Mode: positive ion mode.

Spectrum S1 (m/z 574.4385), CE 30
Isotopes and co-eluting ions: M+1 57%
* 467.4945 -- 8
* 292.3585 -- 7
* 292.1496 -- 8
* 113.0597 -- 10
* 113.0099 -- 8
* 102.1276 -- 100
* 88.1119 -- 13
Fragments with one fitting formula: 113.0597 C6H9O2+, 102.1276 C6H16N+, 88.1119 C5H14N+. No formula scored well. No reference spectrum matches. It comes off at 353 s.

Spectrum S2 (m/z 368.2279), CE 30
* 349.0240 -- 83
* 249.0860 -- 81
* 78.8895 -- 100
Best ion formula, uncertain: C16H34NO8+. Another ion of the same compound would help confirm this. Some main peaks are unassigned, so the spectrum may be mixed. The spectrum may be mixed. It comes off at 353 s.

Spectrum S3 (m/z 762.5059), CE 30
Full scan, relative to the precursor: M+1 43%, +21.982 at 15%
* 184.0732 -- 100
Best ion formula, uncertain: C41H74NNaO8P+. Likely class: Glycerophospholipids. It comes off at 354 s.

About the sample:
Organism or sample type: Caenorhabditis elegans
Acquired on: Thermo Orbitrap ID-X Tribrid
Genotype: wild type
Medium: NGM plates with OP50, 51 mM NaCl
Time: day 1 adult
Material: whole worms (day 1 adults)
Method: positive mode lipidomics, C18
Run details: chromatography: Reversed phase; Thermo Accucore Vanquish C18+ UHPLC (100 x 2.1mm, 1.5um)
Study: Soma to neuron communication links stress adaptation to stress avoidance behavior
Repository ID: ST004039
